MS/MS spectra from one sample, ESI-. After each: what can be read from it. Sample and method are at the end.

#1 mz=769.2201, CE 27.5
59.0138 | 68 = C2H3O2- / 71.0138 | 26 / 93.0345 | 24 / 107.0503 | 55 = C7H7O-
109.0658 | 29 / 111.0452 | 38 / 117.0348 | 89 = C8H5O- / 134.0375 | 866 = C8H6O2-•
135.0456 | 83 = C8H7O2- / 137.0608 | 33 / 149.0607 | 74 = C9H9O2- / 151.0405 | 28
153.0558 | 177 = C8H9O3- / 155.0350 | 32 / 173.0453 | 38 / 191.0559 | 55 = C7H11O6-
193.0505 | 1000 = C10H9O4- / 227.0565 | 24 / 297.0976 | 90 = C14H17O7- / 315.1085 | 102 = C14H19O8-
357.1192 | 415 = C16H21O9- / 367.1032 | 503 = C17H19O9-
Annotation: Ion formula probably C34H41O20-.

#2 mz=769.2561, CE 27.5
59.0138 | 1000 = C2H3O2- / 69.0344 | 11 / 71.0138 | 122 = C3H3O2- / 73.0294 | 51 = C3H5O2-
74.0247 | 11 / 83.0140 | 23 / 85.0296 | 56 = C4H5O2- / 93.0349 | 10
99.0088 | 19 / 101.0244 | 96 = C4H5O3- / 113.0245 | 118 = C5H5O3- / 137.0608 | 307 = C8H9O2-
159.0301 | 15 / 161.0456 | 128 = C6H9O5- / 165.0563 | 17 / 173.0455 | 13
191.0564 | 15 / 245.0928 | 26 / 269.1028 | 107 = C13H17O6- / 299.1137 | 92 = C14H19O7-
311.1139 | 84 = C15H19O7- / 413.1455 | 20
Annotation: Ion formula probably C35H45O19-.

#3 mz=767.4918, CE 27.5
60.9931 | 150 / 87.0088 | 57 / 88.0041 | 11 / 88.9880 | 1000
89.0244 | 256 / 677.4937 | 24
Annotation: By mass alone: 89.0244 C3H5O3-, 87.0088 C3H3O3-. Commonly read as 89.0244 (lactate), though other structures fit.

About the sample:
Study organism: Stemona japonica
Mass spectrometer: Q Exactive
Title: Reference metabolome of Stemona japonica, several tissues, redundant spectra removed
